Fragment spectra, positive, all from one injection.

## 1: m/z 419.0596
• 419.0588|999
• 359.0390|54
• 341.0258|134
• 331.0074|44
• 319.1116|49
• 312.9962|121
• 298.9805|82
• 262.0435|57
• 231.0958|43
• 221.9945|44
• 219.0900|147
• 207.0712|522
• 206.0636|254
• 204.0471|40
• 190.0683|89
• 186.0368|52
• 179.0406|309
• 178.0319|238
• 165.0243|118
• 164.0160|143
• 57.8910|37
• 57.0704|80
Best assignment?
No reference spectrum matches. Formula: undetermined. Losses from the precursor: C2H4O2 to 359.0390. By mass alone: 57.0704 C4H9+. It comes off at 215 s.

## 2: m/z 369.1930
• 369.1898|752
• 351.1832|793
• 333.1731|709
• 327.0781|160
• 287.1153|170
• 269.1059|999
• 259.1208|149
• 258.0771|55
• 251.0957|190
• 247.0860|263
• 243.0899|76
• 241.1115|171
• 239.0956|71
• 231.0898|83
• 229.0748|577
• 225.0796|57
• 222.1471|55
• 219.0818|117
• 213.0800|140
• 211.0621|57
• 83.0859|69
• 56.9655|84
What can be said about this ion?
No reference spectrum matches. Formula: undetermined. Losses from the precursor: H2O to 351.1832, 2 H2O to 333.1731. By mass alone: 83.0859 C6H11+. It comes off at 200 s.

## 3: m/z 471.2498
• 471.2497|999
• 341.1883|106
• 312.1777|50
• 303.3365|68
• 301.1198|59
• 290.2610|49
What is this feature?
Tentative composition C21H40N2NaO6S+. It comes off at 197 s.
Assigned peaks: 471.2497: precursor; 341.1883: C15H30N2NaO3S+; 301.1198: C11H22N2NaO4S+; 290.2610: C20H34O+•

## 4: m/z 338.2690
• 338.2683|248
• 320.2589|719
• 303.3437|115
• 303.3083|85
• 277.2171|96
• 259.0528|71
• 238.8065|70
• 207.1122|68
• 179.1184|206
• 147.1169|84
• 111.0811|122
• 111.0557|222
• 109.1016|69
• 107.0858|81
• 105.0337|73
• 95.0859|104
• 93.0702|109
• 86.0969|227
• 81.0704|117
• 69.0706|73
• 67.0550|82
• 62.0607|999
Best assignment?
Probably NAE 18:3;O, C20H35NO3, as [M+H]+. It comes off at 179 s.
Assigned peaks: 338.2683: precursor; 320.2589: C20H34NO2+ (loss of H2O); 277.2171: C18H29O2+ (loss of C2H7NO); 147.1169: C11H15+; 111.0811: C7H11O+; 109.1016: C8H13+; 107.0858: C8H11+; 105.0337: C7H5O+; 95.0859: C7H11+; 93.0702: C7H9+; 86.0969: C5H12N+; 81.0704: C6H9+; 69.0706: C5H9+; 67.0550: C5H7+; 62.0607: C2H8NO+

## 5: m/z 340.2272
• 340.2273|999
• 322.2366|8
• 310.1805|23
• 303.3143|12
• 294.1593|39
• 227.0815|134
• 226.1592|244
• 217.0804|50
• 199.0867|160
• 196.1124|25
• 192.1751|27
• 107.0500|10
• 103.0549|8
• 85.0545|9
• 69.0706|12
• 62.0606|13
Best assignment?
Tentative composition C22H30NO2+. It comes off at 223 s.

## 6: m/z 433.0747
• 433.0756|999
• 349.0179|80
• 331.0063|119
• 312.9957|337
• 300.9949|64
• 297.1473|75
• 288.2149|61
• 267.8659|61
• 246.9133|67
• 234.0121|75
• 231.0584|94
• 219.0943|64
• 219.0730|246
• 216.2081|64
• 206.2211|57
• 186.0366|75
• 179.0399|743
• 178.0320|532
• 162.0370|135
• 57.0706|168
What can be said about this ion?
Tentative composition C18H23Cl2N2O4S+. It comes off at 224 s.
Assigned peaks: 433.0756: precursor; 349.0179: C13H15Cl2N2O3S+ (loss of C5H8O); 234.0121: C6H14Cl2NO2S+; 219.0943: C14H16Cl+; 219.0730: C9H16ClN2S+; 178.0320: C9H8NOS+; 162.0370: C9H8NS+; 57.0706: C4H9+

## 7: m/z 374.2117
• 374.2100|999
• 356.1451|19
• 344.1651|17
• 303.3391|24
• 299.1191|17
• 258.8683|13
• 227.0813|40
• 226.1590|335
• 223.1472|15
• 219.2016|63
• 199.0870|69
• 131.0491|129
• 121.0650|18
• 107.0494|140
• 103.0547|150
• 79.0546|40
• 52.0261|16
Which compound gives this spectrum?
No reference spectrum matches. Formula candidates: C25H28NO2+ 0.77. Assuming C25H28NO2+: fragment formulas: 344.1651 C23H22NO2+, 226.1590 C16H20N+, 131.0491 C9H7O+, 121.0650 C8H9O+, 107.0494 C7H7O+, 103.0547 C8H7+, 79.0546 C6H7+. It comes off at 222 s.

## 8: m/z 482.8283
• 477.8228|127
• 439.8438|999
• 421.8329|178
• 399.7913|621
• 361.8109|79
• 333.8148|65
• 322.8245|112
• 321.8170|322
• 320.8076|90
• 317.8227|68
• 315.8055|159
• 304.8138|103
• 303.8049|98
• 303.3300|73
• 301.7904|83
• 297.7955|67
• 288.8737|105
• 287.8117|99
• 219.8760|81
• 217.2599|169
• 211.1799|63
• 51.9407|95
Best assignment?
Likely inorganic or metal-containing ion. It comes off at 188 s.

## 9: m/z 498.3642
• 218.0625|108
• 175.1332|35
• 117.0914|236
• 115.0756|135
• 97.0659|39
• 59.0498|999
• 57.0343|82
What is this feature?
Likely formula C24H48O9 ([M+NH4]+, ion C24H52NO9+). Class: Organooxygen compounds. It comes off at 212 s.
Assigned peaks: 117.0914: C6H13O2+; 115.0756: C6H11O2+; 59.0498: C3H7O+; 57.0343: C3H5O+

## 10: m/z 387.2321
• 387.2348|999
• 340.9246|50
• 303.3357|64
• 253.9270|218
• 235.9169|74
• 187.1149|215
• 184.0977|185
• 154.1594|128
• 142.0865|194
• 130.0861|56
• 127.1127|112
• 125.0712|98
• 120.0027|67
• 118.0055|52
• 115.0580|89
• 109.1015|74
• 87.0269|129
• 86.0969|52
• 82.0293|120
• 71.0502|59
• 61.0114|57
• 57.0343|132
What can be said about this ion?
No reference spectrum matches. Formula: undetermined. By mass alone: 154.1594 C10H20N+, 142.0865 C7H12NO2+, 130.0861 C6H12NO2+, 125.0712 C6H9N2O+, 109.1015 C8H13+, 86.0969 C5H12N+, 82.0293 C4H4NO+. It comes off at 179 s.

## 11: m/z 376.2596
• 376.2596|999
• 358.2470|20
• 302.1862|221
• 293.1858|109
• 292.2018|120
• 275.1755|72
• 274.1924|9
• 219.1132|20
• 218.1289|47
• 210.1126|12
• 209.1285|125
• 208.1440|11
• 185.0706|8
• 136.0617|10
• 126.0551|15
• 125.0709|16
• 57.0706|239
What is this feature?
Likely CC(C)(C)C(=O)Nc1cc(NC(=O)C(C)(C)C)cc(NC(=O)C(C)(C)C)c1 (C21H33N3O3, [M+H]+). It comes off at 235 s.
Assigned peaks: 376.2596: precursor; 302.1862: C17H24N3O2+ (loss of C4H10O); 293.1858: C16H25N2O3+ (loss of C5H9N); 292.2018: C16H26N3O2+ from *Nc1cc(NC(=O)C(C)(C)C)cc(NC(=O)C(C)(C)C)c1; 275.1755: C16H23N2O2+ from *c1cc(NC(=O)C(C)(C)C)cc(NC(=O)C(C)(C)C)c1; 219.1132: C12H15N2O2+; 218.1289: C12H16N3O+; 210.1126: C11H16NO3+; 209.1285: C11H17N2O2+; 208.1440: C11H18N3O+; 126.0551: C6H8NO2+; 125.0709: C6H9N2O+; 57.0706: C4H9+ from *C(C)(C)C
Structure candidates for C21H33N3O3 [M+H]+, most likely first: 0.75 CC(C)(C)C(=O)Nc1cc(NC(=O)C(C)(C)C)cc(NC(=O)C(C)(C)C)c1; 0.25 not listed

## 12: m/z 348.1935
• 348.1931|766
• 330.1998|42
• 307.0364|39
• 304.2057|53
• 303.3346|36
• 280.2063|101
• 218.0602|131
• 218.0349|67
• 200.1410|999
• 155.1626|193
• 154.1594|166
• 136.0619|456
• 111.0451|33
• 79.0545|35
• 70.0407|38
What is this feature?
Tentative composition C21H27NNaO2+. It comes off at 197 s.
Assigned peaks: 348.1931: precursor; 280.2063: C20H26N+ (loss of CHNaO2); 200.1410: C12H19NNa+; 154.1594: C10H20N+
Structure candidates for C21H27NO2 [M+Na]+, most likely first: 0.15 2-[2-(4-tert-butylphenyl)ethylamino]-3-phenylpropanoic acid, CC(C)(C)c1ccc(CCNC(Cc2ccccc2)C(=O)O)cc1; 0.05 CC(C)c1ccc(CCCNC(Cc2ccccc2)C(=O)O)cc1 (in silico); 0.80 not listed

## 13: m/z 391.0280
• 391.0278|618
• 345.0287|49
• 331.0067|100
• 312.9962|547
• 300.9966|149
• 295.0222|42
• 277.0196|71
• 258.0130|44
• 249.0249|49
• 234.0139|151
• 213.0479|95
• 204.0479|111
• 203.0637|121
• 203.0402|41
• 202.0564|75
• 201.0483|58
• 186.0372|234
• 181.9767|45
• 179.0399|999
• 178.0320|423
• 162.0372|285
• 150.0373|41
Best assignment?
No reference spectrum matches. Formula: undetermined. Losses from the precursor: C2H4O2 to 331.0067. It comes off at 172 s.

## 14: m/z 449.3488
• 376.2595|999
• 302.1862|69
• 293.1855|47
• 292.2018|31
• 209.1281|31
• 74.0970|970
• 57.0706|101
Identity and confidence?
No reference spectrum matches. Formula candidates: C25H45N4O3+ 0.44. By mass alone: 74.0970 C4H12N+. It comes off at 235 s.

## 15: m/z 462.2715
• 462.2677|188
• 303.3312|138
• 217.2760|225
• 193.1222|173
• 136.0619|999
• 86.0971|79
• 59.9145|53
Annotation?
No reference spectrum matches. Formula: undetermined. By mass alone: 136.0619 C5H6N5+, 86.0971 C5H12N+. It comes off at 236 s.

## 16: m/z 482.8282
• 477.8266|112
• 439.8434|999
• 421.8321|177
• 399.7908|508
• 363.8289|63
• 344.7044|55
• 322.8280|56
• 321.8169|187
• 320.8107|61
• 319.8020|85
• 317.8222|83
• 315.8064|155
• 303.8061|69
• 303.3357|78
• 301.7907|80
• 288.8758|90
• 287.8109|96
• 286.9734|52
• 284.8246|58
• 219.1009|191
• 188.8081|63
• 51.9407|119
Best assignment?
Likely inorganic or metal-containing ion. It comes off at 164 s.

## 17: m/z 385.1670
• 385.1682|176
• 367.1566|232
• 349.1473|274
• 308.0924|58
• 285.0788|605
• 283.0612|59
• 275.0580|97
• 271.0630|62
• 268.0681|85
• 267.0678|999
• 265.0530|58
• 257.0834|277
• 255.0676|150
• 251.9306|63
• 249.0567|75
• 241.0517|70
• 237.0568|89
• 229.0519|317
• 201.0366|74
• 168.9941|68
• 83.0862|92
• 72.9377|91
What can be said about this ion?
Reads as iron adduct ion (FeC18H33O5+). This scan alone may not settle the call. It comes off at 221 s.

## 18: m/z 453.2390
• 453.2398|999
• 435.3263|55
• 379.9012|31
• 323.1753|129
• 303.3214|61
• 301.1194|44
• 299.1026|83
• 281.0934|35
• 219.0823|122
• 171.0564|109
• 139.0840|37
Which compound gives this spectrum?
Tentative composition C21H38N2NaO5S+. This scan alone may not settle the call. It comes off at 205 s.

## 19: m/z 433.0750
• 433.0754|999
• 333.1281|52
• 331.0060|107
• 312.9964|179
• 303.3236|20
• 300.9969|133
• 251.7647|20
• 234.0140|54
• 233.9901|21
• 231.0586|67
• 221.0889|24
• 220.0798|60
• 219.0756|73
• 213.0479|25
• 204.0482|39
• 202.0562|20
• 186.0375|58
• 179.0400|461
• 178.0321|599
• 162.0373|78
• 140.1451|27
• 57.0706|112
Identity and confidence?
Tentative composition C18H23Cl2N2O4S+. It comes off at 233 s.
Assigned peaks: 433.0754: precursor; 333.1281: C17H21N2O3S+ (loss of CH2Cl2O); 312.9964: C13H11Cl2N2OS+; 300.9969: C12H11Cl2N2OS+; 234.0140: C12H9ClNS+; 221.0889: C9H18ClN2S+; 220.0798: C12H14NOS+; 204.0482: C11H10NOS+; 186.0375: C11H8NS+; 178.0321: C9H8NOS+; 162.0373: C9H8NS+; 57.0706: C4H9+

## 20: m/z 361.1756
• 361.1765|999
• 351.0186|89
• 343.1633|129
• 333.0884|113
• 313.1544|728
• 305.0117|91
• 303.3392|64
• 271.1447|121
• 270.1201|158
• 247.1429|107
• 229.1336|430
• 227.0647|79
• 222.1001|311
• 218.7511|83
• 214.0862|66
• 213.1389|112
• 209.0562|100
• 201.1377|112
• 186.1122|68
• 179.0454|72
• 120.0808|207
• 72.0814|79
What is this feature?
Tentative composition C19H25N2O5+. It comes off at 160 s.

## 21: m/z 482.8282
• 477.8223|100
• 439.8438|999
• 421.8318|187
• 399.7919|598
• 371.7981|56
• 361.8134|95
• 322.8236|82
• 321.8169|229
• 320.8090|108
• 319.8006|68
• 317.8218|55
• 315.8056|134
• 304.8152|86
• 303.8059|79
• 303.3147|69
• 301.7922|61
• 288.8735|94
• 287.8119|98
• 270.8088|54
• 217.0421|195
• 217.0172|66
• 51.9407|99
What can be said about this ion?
Likely inorganic or metal-containing ion. It comes off at 182 s.

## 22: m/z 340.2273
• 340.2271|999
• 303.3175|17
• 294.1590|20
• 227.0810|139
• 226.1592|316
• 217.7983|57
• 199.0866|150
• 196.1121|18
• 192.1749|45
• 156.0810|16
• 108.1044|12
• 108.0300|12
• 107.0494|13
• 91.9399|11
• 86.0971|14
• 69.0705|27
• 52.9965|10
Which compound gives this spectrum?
Tentative composition C22H30NO2+. It comes off at 211 s.
Assigned peaks: 340.2271: precursor; 226.1592: C16H20N+; 196.1121: C14H14N+; 192.1749: C13H22N+; 156.0810: C11H10N+; 107.0494: C7H7O+; 86.0971: C5H12N+; 69.0705: C5H9+
Structure candidates for C22H29NO2 [M+H]+, most likely first: 0.18 CC(C)(C)c1ccc(CCCNC(Cc2ccccc2)C(=O)O)cc1; 0.82 not listed

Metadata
Study organism: Staphylococcus
Instrument: Q Exactive HF
Study design: Butanol-extracted peptides from bacterial culture supernatants of Staphylococcus were analysed by non-targeted LC-MS/MS. The design includes heterologous expression of an antimicrobial peptide gene cluster and knockouts of individual cluster genes, plus cultures in different media.
Preparation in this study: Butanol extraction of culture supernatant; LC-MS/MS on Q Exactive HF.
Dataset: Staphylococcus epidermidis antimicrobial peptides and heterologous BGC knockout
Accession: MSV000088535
